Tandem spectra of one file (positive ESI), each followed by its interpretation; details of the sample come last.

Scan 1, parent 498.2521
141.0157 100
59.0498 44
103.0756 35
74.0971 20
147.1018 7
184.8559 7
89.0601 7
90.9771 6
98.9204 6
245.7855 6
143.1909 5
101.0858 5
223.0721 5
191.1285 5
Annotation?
Fragments with one fitting formula: 147.1018 C7H15O3+, 103.0756 C5H11O2+, 89.0601 C4H9O2+, 74.0971 C4H12N+. Eluted at 5.1 min.

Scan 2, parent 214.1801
198.0498 100
95.0861 56 C7H11+ (loss of C5H13NO2)
74.0969 31 C4H12N+ (loss of C8H12O2)
81.0704 30 C6H9+ (loss of C6H15NO2)
80.9483 30
83.0857 19 C6H11+ (loss of C6H13NO2)
194.9435 19
155.0695 17
199.0520 17
161.1326 15 C12H17+ (loss of 2 H2O + NH3)
109.1015 13 C8H13+ (loss of C4H11NO2)
67.0546 13 C5H7+ (loss of C7H17NO2)
55.0547 12 C4H7+ (loss of C8H17NO2)
69.0703 10 C5H9+ (loss of C7H15NO2)
111.0445 10 C6H7O2+ (loss of C6H17N)
90.9770 10
173.0811 9
157.0258 9
141.0005 8
116.0524 7
179.1429 7 C12H19O+ (loss of H2O + NH3)
97.0650 7 C6H9O+ (loss of C6H15NO)
Annotation?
Best ion formula, uncertain: C12H24NO2+. Eluted at 5.2 min.

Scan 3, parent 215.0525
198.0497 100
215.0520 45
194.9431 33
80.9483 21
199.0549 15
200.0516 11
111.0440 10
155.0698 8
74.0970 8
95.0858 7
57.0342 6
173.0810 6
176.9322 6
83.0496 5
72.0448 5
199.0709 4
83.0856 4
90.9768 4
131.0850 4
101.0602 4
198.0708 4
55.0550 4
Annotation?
Fragments with one fitting formula: 83.0496 C5H7O+. Eluted at 5.2 min.

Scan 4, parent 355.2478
83.0861 100 C6H11+
129.0911 62 C7H13O2+
291.2317 47 C19H31O2+ (loss of CH2O2 + H2O)
74.0970 42
163.1481 40 C12H19+ (loss of C8H16O5)
69.0704 31 C5H9+
111.0809 27 C7H11O+
81.0705 24 C6H9+
247.2052 21 C17H27O+ (loss of C3H8O4)
147.1170 21 C11H15+
55.0549 20 C4H7+
273.2206 19
107.0856 18 C8H11+
161.1331 18 C12H17+ (loss of C8H18O5)
309.2418 18
95.0863 17 C7H11+
85.0653 17 C5H9O+
149.1328 16 C11H17+
99.0808 16 C6H11O+
175.1483 15 C13H19+ (loss of C7H16O5)
159.1174 13 C12H15+ (loss of C8H20O5)
93.0702 13 C7H9+
Which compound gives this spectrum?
Likely formula C20H34O5 ([M+H]+, ion C20H35O5+). Eluted at 5.3 min.

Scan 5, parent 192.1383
119.0493 100 C8H7O+ (piece *C(=O)c1cccc(C)c1)
192.1382 53 precursor
135.0441 36
58.0658 15 C3H8N+ (loss of C9H10O)
120.0525 9
107.9601 7
100.0759 7 C5H10NO+ (piece *C(=O)N(CC)CC)
168.9771 5
137.0963 5 C9H13O+ (loss of C3H5N)
109.9593 5
72.0450 5 C3H6NO+ (loss of C9H12)
169.9743 4
135.1170 3
107.0858 3
93.0703 3
Identity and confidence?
[M+H]+ of C12H17NO, probably DEET, CCN(CC)C(=O)c1cccc(C)c1. Likely class: Benzene and substituted derivatives. Eluted at 5.4 min.
Candidates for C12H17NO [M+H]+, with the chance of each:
- DEET, CCN(CC)C(=O)c1cccc(C)c1: 0.87
- N,N-diethyl-4-methylbenzamide, CCN(CC)C(=O)c1ccc(C)cc1: 0.03
- something else: 0.10

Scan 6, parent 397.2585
129.0911 100 C7H13O2+
74.0970 36
83.0862 34 C6H11+
147.1168 15 C11H15+
111.0807 15 C7H11O+
273.2204 12
159.1169 12 C12H15+
95.0860 11 C7H11+
81.0704 10 C6H9+
191.1425 10 C13H19O+
55.0550 10 C4H7+
333.2433 10 C21H33O3+ (loss of CH2O2 + H2O)
109.1018 10 C8H13+
69.0702 9 C5H9+
123.1170 8 C9H15+
80.9481 8
173.1327 8 C13H17+
149.1325 7 C11H17+
163.1483 7 C12H19+
121.1007 7 C9H13+
161.1319 6 C12H17+
130.0948 6
Annotation?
Best ion formula, uncertain: C22H37O6+. Eluted at 5.8 min.

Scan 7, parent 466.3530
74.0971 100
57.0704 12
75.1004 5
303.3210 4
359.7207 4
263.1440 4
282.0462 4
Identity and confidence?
Formula candidates: C27H48NO5+ (57% of fragment height). If right, neutral C27H47NO5, [M+H]+. Assuming C27H48NO5+: fragments: 74.0971 C4H12N+, 57.0704 C4H9+. Eluted at 6.1 min.

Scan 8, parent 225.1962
95.0859 100 C7H11+ (loss of C6H14N2O)
109.1014 63 C8H13+ (loss of C5H12N2O)
83.0860 51 C6H11+ (loss of C7H14N2O)
81.0703 44 C6H9+ (loss of C7H16N2O)
90.9771 42
67.0548 42 C5H7+ (loss of C8H18N2O)
175.1482 39
225.1959 37 precursor
69.0704 26 C5H9+ (loss of C8H16N2O)
97.1016 26 C7H13+ (loss of C6H12N2O)
100.1123 24 C6H14N+ (loss of C7H11NO)
55.0549 23 C4H7+ (loss of C9H18N2O)
193.1585 15
133.1016 14 C10H13+ (loss of C3H12N2O)
119.0860 12 C9H11+ (loss of C4H14N2O)
93.0702 12 C7H9+ (loss of C6H16N2O)
147.1163 9 C11H15+ (loss of C2H10N2O)
123.1167 8 C9H15+ (loss of C4H10N2O)
107.0854 8 C8H11+ (loss of C5H14N2O)
57.0704 7 C4H9+ (loss of C9H16N2O)
85.0653 7 C5H9O+ (loss of C8H16N2)
97.0648 7 C6H9O+ (loss of C7H16N2)
Best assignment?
Likely formula C13H24N2O ([M+H]+, ion C13H25N2O+). This scan alone may not settle the call. Eluted at 6.2 min.

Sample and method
Source given for the study: environmental samples
Instrument: Q Exactive HF
Preparation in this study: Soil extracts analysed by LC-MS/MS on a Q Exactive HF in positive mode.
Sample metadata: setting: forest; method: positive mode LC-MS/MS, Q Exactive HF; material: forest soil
Dataset: Tuebingen Forest Soil Meta-Metabolome
